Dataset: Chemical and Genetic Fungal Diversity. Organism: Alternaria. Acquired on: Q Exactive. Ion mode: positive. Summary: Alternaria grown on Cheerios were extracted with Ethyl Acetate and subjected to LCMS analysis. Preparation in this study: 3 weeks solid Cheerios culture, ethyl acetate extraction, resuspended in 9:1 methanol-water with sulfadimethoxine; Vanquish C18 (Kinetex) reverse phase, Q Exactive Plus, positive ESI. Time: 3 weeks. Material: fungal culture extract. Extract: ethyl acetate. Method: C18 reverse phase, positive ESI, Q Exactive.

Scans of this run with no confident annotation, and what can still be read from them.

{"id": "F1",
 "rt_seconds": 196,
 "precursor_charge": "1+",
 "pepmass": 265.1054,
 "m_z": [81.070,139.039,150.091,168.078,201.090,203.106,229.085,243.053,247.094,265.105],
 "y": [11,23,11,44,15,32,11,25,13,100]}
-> Ion C14H17O5+, likely [M+H]+ of C14H16O5; structure open. This scan alone may not settle the call.
Possible structures for C14H16O5 [M+H]+ (probability): Infectopyrone, COc1cc(C(C)=CC(C)=CC(=O)O)oc(=O)c1C, p=0.19; COc1cc(C(C)C2OC(=O)C=C2C)oc(=O)c1C, p=0.07; none of these, p=0.74
Peaks: 265.105 C14H17O5+ precursor; 229.085 C14H13O3+ (loss of 2 H2O); 203.106 C13H15O2+ (loss of CH2O3); 201.090 C13H13O2+ (loss of CH2O2 + H2O); 168.078 C9H12O3+•; 139.039 C7H7O3+; 81.070 C6H9+

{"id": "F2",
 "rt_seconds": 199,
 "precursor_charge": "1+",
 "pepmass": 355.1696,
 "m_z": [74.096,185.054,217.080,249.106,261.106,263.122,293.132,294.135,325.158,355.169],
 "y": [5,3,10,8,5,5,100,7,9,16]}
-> Ion formula probably C12H24N6NaO5+.
Possible structures for C12H24N6O5 [M+Na]+ (probability): COCN(COC)c1nc(NCO)nc(N(COC)COC)n1, p=0.20; COCNc1nc(N(CO)COC)nc(N(COC)COC)n1, p=0.15; none of these, p=0.65
Peaks: 355.169 C12H24N6NaO5+ precursor; 325.158 C11H22N6NaO4+ (loss of CH2O); 293.132 C10H18N6NaO3+ (loss of C2H6O2); 263.122 C9H16N6NaO2+ (loss of C3H8O3); 249.106 C8H14N6NaO2+; 217.080 C6H11N5O4+•; 74.096 C4H12N+

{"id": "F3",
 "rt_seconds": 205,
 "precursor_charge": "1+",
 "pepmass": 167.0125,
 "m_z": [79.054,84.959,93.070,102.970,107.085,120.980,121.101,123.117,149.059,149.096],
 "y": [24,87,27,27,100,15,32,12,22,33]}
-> Reads as inorganic or metal-containing ion. This scan alone may not settle the call.
